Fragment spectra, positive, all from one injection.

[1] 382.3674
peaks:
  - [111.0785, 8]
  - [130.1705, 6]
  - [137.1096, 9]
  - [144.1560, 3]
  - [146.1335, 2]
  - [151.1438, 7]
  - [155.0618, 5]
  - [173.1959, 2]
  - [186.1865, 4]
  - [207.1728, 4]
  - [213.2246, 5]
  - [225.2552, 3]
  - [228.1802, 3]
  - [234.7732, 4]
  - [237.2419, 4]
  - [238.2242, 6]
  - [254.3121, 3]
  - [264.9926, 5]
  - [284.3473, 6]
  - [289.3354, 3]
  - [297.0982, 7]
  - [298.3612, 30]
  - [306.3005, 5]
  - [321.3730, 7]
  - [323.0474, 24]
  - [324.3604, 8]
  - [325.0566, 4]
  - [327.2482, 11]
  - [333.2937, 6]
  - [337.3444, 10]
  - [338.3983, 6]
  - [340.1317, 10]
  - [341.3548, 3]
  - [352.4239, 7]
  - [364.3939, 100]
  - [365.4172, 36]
Ion formula C24H48NO2+; adduct and structure open. A better scan would help confirm this. Some main peaks are unassigned, so the spectrum may be mixed. Eluted at 2204 s.

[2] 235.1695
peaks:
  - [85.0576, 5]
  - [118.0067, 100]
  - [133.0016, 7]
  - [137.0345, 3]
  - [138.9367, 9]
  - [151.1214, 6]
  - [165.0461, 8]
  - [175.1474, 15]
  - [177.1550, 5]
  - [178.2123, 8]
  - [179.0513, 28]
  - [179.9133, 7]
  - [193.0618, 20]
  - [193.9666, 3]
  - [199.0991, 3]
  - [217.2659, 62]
Ion formula probably C15H23O2+. A better scan would help confirm this. Some main peaks are unassigned, so the spectrum may be mixed. Eluted at 2202 s.

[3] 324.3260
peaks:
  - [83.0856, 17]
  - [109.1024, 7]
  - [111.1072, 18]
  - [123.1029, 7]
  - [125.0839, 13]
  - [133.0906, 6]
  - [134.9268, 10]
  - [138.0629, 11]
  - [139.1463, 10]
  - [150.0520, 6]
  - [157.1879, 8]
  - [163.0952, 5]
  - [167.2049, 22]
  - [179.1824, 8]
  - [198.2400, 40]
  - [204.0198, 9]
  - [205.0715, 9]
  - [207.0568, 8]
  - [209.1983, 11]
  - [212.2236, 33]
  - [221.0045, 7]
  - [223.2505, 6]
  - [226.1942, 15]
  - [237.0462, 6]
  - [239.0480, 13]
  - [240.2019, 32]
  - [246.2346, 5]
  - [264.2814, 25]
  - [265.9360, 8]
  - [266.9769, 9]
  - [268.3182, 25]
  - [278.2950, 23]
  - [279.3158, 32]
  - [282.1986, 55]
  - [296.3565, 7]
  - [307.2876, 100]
Ion formula probably C21H42NO+. Eluted at 2186 s.

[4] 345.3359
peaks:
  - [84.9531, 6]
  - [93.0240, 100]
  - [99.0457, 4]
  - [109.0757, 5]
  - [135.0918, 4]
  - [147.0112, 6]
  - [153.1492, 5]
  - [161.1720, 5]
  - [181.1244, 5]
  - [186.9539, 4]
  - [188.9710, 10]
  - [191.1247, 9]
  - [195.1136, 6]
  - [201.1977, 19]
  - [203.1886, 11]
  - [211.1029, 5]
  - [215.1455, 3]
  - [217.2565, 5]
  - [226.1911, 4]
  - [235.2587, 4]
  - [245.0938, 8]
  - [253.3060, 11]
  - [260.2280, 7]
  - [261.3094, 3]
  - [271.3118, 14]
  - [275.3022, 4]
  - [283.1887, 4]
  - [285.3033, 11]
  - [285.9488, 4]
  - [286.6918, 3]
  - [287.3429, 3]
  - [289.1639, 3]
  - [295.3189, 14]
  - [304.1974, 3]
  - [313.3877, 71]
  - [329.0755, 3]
Ion formula probably C21H45O3+. Some main peaks are unassigned, so the spectrum may be mixed. Eluted at 2178 s.

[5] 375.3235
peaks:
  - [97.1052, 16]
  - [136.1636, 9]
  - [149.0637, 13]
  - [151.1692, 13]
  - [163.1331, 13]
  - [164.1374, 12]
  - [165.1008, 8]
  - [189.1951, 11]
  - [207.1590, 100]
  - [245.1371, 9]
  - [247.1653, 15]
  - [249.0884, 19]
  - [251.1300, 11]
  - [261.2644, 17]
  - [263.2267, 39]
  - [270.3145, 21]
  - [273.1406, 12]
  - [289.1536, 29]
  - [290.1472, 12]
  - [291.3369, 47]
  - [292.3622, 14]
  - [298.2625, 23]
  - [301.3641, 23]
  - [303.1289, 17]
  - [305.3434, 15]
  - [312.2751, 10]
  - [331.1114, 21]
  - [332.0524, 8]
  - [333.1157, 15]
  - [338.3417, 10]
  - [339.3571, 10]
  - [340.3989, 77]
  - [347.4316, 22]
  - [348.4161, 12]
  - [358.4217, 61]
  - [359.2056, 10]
Ion formula probably C23H44NaO2+. Another ion of the same compound would help confirm this. Some main peaks are unassigned, so the spectrum may be mixed. Eluted at 2179 s.

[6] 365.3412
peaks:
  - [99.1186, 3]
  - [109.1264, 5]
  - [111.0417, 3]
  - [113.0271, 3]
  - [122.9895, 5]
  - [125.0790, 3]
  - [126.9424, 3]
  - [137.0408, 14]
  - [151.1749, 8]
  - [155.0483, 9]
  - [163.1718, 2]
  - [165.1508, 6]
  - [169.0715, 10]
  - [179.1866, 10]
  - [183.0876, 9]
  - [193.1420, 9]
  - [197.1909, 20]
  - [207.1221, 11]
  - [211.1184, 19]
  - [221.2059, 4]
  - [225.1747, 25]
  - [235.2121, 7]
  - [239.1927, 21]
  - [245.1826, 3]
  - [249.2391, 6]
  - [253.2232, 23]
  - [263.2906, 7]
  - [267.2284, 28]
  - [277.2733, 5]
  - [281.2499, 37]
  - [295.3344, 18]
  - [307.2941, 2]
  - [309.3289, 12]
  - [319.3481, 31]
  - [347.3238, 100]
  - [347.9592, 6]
Ion formula C24H45O2+; adduct and structure open. A better scan would help confirm this. Some main peaks are unassigned, so the spectrum may be mixed. Eluted at 2219 s.

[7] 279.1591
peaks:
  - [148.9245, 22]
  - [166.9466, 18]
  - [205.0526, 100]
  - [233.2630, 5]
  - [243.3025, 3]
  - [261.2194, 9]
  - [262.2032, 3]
Ion formula C16H23O4+; adduct and structure open. A better scan would help confirm this. Some main peaks are unassigned, so the spectrum may be mixed. Eluted at 2211 s.

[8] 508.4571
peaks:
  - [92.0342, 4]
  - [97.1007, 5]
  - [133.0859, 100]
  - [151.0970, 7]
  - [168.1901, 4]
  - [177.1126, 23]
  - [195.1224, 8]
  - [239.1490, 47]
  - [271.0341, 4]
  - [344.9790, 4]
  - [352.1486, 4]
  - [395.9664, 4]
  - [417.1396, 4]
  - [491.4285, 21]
Tentatively 2-[2-[2-[2-(2-octadecoxyethoxy)ethoxy]ethoxy]ethoxy]ethanol, CCCCCCCCCCCCCCCCCCOCCOCCOCCOCCOCCO or a related isomer (C28H58O6, [M+NH4]+). Eluted at 2204 s.
Chance of each structure for C28H58O6 [M+NH4]+: 2-[2-[2-[2-(2-octadecoxyethoxy)ethoxy]ethoxy]ethoxy]ethanol, CCCCCCCCCCCCCCCCCCOCCOCCOCCOCCOCCO 31%; CCCCCCCCCCCCCCCCCCC(O)COCCOCCOCCOCCO 3%; none of these 66%
Peak formulas, by exact mass: 491.4285 C28H59O6+; 239.1490 C10H23O6+; 195.1224 C8H19O5+; 151.0970 C6H15O4+; 97.1007 C7H13+

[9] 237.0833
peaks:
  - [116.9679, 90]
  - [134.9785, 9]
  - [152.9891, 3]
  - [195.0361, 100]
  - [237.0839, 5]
Probably not a sample metabolite as such: calcium adduct ion, CaC8H21O3S+. Eluted at 2160 s.

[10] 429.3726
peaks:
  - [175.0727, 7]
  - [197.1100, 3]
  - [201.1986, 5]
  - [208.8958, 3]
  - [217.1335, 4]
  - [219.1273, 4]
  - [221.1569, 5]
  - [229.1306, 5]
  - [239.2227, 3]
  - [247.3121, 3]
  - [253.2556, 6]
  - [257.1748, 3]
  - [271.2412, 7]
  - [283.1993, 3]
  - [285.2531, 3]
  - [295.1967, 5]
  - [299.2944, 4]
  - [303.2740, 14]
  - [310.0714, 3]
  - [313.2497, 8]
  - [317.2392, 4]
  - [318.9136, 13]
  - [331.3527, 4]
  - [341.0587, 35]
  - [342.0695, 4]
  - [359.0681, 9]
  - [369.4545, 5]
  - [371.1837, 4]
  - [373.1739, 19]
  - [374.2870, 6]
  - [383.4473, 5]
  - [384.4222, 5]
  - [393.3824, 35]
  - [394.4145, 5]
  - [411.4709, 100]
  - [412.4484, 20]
Ion formula probably C29H49O2+. Some main peaks are unassigned, so the spectrum may be mixed. Eluted at 2201 s.

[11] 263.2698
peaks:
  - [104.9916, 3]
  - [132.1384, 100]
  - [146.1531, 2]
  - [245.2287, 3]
Ion formula probably C14H35N2O2+. Eluted at 2190 s.
Peak formulas, by exact mass: 132.1384 C7H18NO+

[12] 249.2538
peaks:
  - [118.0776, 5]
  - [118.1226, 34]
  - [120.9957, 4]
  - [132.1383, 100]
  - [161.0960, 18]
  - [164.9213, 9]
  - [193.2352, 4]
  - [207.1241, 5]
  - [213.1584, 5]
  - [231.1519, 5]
Low-mass fragments fit 132.1383 C7H18NO+, 118.1226 C6H16NO+. Eluted at 2168 s.

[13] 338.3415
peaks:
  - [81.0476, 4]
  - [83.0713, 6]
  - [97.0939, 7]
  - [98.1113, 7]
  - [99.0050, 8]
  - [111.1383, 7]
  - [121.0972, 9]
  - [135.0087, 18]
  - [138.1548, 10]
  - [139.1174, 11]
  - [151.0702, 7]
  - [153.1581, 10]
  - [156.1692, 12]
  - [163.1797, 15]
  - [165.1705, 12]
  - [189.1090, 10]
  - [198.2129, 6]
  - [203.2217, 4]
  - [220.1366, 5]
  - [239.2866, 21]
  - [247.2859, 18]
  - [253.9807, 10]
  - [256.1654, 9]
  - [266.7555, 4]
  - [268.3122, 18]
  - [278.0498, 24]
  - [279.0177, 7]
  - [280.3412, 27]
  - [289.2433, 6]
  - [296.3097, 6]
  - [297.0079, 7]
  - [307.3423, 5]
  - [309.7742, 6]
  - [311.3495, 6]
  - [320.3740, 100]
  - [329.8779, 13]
Ion formula C22H44NO+; adduct and structure open. A better scan would help confirm this. Eluted at 2214 s.

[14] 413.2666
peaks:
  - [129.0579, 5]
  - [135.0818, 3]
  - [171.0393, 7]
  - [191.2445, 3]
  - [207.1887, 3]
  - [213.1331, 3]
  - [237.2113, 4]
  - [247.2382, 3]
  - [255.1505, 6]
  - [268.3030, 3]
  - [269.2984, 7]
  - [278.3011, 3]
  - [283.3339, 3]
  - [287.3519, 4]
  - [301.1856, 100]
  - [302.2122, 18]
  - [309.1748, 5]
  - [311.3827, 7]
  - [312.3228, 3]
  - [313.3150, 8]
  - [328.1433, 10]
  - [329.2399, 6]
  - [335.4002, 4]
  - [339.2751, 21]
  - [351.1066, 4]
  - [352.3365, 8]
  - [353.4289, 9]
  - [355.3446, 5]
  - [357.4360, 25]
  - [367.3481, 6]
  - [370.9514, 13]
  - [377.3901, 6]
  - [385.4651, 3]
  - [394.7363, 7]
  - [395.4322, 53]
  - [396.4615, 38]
Ion formula probably C24H38NaO4+. A better scan would help confirm this. Eluted at 2165 s.

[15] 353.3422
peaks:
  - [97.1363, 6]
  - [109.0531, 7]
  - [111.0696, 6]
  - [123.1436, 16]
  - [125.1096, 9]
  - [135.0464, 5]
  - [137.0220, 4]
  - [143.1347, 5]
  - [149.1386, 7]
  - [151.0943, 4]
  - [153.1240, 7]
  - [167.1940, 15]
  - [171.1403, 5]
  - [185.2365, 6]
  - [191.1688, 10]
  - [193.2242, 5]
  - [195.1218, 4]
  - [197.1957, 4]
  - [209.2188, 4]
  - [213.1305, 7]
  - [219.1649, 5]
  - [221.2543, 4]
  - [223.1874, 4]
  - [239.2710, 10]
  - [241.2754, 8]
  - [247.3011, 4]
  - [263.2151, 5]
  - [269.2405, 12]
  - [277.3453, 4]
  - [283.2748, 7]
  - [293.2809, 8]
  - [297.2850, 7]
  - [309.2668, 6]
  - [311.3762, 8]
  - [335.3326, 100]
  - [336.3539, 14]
Ion formula probably C23H45O2+. A better scan would help confirm this. Eluted at 2171 s.

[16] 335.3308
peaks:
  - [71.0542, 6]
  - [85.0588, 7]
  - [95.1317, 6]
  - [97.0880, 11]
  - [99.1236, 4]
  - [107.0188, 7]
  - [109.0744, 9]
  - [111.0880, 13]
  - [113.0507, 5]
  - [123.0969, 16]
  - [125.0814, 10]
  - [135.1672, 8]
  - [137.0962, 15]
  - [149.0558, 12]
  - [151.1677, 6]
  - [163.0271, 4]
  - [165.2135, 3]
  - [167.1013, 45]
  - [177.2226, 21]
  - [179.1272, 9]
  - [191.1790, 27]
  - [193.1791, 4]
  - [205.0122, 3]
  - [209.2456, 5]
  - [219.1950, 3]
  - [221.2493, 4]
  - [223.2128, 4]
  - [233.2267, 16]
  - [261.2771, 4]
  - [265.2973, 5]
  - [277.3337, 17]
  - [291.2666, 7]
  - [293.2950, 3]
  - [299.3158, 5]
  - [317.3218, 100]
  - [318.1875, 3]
C23H43O+; most likely C23H42O as [M+H]+. No structure assigned. Eluted at 2193 s.

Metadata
Species: Homo sapiens
Mass spectrometer: LTQ Orbitrap Velos
Study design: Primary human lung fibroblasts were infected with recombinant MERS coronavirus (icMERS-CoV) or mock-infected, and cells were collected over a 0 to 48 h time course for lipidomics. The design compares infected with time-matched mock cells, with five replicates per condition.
Material: primary lung fibroblasts
Method: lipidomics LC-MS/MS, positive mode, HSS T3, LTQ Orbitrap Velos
Treatment: icMERS-CoV infection
Time: 12 h
Data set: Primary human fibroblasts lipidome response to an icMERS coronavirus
